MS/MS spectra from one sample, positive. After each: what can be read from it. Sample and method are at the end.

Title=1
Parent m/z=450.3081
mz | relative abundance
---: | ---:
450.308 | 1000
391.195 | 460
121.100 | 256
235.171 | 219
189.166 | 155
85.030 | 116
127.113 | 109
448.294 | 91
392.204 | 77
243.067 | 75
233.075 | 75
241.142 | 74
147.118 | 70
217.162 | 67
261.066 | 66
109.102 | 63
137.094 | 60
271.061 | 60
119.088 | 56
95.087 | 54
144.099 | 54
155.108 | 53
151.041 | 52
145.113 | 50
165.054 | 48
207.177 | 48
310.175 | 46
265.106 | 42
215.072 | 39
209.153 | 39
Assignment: Fragments with one fitting formula: 95.087 C7H11+, 85.030 C4H5O2+. No confident formula. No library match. Eluted at 161 s.

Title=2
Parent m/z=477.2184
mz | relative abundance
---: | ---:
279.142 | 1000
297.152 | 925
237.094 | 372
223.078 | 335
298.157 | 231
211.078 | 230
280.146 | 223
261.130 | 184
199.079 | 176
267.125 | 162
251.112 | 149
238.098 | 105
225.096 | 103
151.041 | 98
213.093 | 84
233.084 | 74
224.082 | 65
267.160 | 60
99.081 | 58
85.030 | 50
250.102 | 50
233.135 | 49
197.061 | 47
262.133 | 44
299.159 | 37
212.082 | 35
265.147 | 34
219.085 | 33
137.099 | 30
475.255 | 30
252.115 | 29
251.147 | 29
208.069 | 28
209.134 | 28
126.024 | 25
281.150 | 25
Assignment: Likely formula C25H32O9 ([M+H]+, ion C25H33O9+). A better scan would help confirm this. Confidence 0.78. Eluted at 227 s.
Assigned peaks: 85.030: C4H5O2+; 99.081: C6H11O+; 151.041: C8H7O3+; 197.061: C13H9O2+; 199.079: C13H11O2+; 211.078: C14H11O2+; 213.093: C14H13O2+; 223.078: C15H11O2+; 225.096: C8H17O7+; 233.084: C13H13O4+; 233.135: C18H17+; 237.094: C16H13O2+; 251.112: C10H19O7+; 261.130: C19H17O+; 267.125: C14H19O5+; 267.160: C15H23O4+; 279.142: C19H19O2+ (loss of C6H14O7); 297.152: C19H21O3+ (loss of C6H12O6)

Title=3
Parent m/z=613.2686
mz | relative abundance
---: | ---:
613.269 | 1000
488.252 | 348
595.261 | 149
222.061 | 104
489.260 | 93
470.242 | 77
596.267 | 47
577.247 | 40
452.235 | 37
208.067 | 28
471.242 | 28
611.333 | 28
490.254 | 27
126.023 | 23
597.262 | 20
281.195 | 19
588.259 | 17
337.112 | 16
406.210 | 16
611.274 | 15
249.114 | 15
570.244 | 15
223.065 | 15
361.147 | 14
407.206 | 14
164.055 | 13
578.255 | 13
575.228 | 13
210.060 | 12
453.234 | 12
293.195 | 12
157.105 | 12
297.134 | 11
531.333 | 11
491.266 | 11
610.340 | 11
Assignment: Mass differences fit H2O to 595.261, 2 H2O to 577.247. Tentative formulas, best first: C36H38FN2O6+ (score 0.78, explains 93%); C34H37N4O7+ (score 0.13, explains 86%). If right, neutral C36H37FN2O6, [M+H]+. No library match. Eluted at 216 s.

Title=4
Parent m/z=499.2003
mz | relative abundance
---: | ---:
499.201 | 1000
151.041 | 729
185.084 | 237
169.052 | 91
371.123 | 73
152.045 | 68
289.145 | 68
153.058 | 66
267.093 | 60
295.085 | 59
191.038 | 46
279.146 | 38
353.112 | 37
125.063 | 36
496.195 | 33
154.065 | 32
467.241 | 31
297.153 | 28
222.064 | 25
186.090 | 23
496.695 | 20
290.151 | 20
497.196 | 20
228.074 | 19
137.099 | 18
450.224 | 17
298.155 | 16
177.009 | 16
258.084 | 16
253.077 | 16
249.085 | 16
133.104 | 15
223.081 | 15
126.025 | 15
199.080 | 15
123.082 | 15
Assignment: Likely formula C25H32O9 ([M+Na]+, ion C25H32NaO9+). Another ion of the same compound would help confirm this. Confidence 0.75. Eluted at 226 s.
Assigned peaks: 151.041: C8H7O3+; 169.052: C8H9O4+; 185.084: C9H13O4+; 279.146: C12H23O7+; 295.085: C14H15O7+

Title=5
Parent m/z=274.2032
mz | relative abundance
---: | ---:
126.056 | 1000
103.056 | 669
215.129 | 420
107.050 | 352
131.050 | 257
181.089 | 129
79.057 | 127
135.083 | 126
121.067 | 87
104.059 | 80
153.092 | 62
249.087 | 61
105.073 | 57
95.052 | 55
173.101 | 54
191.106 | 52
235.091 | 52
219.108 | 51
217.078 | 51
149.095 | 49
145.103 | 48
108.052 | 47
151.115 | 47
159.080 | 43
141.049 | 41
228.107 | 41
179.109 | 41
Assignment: Likely formula C14H28NO4 ([M]+, ion C14H28NO4+). A better scan would help confirm this. Confidence 0.90. Eluted at 184 s.
Structure candidates for C14H28NO4 [M]+, most likely first: 2-(8-carboxyoctanoyloxy)ethyl-trimethylazanium, C[N+](C)(C)CCOC(=O)CCCCCCCC(=O)O (in silico), p=18%; none of these, p=82%
Assigned peaks: 103.056: C8H7+ (loss of C6H21NO4); 107.050: C7H7O+ (loss of C7H21NO3); 121.067: C8H9O+ (loss of C6H19NO3); 126.056: C6H8NO2+ (loss of C8H20O2); 131.050: C9H7O+ (loss of C5H21NO3); 135.083: C9H11O+ (loss of C5H17NO3); 145.103: C11H13+ (loss of C3H15NO4); 149.095: C10H13O+ (loss of C4H15NO3); 179.109: C11H15O2+ (loss of C3H13NO2); 215.129: C11H19O4+ (loss of C3H9N)

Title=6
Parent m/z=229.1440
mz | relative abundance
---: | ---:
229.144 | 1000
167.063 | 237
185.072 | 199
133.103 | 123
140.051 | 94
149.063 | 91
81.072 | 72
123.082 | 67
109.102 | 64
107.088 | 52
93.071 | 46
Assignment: Ion formula probably C12H21O4+. A better scan would help confirm this. Eluted at 215 s.

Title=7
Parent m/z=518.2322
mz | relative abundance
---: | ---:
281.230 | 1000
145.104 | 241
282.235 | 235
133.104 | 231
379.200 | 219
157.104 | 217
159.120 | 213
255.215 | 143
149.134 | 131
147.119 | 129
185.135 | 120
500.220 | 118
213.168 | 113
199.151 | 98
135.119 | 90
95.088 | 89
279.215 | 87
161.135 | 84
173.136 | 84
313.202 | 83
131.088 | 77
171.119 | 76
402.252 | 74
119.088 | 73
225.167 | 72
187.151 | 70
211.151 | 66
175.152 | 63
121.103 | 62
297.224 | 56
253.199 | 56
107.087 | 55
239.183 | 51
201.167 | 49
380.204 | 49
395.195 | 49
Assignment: Mass differences fit H2O to 500.220. Fragments with one fitting formula: 149.134 C11H17+, 135.119 C10H15+, 121.103 C9H13+, 107.087 C8H11+, 95.088 C7H11+. No confident formula. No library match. Eluted at 224 s.

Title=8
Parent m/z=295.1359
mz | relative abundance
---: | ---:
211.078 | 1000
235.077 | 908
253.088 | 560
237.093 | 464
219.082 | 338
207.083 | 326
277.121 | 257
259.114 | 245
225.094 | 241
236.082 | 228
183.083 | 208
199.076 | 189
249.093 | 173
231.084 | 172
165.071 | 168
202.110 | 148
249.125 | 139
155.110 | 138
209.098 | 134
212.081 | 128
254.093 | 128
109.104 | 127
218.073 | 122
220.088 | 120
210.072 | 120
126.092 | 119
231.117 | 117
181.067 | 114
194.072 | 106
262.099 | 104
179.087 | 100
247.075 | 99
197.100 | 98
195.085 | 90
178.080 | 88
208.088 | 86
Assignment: Likely formula C19H18O3 ([M+H]+, ion C19H19O3+). Confidence 0.87. Eluted at 192 s.
Structure candidates for C19H18O3 [M+H]+, most likely first: O=C1C=CCCc2ccc(O)c(c2)-c2cc(ccc2O)CC1, p=13%; O=C1C=CCCCc2ccc(O)c(c2)-c2cc(ccc2O)C1, p=7%; O=C1C=CCc2ccc(O)c(c2)-c2cc(ccc2O)CCC1, p=4%; none of these, p=76%
Assigned peaks: 165.071: C13H9+ (loss of C6H10O3); 179.087: C14H11+ (loss of C5H8O3); 181.067: C13H9O+ (loss of C6H10O2); 183.083: C13H11O+ (loss of C6H8O2); 199.076: C13H11O2+ (loss of C6H8O); 207.083: C15H11O+ (loss of C4H8O2); 209.098: C15H13O+ (loss of C4H6O2); 211.078: C14H11O2+ (loss of C5H8O); 219.082: C16H11O+ (loss of C3H8O2); 225.094: C15H13O2+ (loss of C4H6O); 231.084: C17H11O+ (loss of C2H8O2); 231.117: C18H15+ (loss of CH2O2 + H2O); 235.077: C16H11O2+ (loss of C3H8O); 237.093: C16H13O2+ (loss of C3H6O); 247.075: C17H11O2+ (loss of C2H8O); 249.093: C17H13O2+ (loss of C2H6O); 253.088: C16H13O3+ (loss of C3H6); 259.114: C19H15O+ (loss of 2 H2O); 277.121: C19H17O2+ (loss of H2O)

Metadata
Sample origin: Homo sapiens
MS platform: maXis
Study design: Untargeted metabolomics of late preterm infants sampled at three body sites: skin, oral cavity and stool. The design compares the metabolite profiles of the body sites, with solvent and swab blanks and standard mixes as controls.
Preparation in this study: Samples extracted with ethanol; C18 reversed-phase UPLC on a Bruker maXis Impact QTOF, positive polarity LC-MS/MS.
Material: feces
Method: C18 RP-UPLC maXis Impact positive mode
Clinical group: healthy late preterm infant
Tags: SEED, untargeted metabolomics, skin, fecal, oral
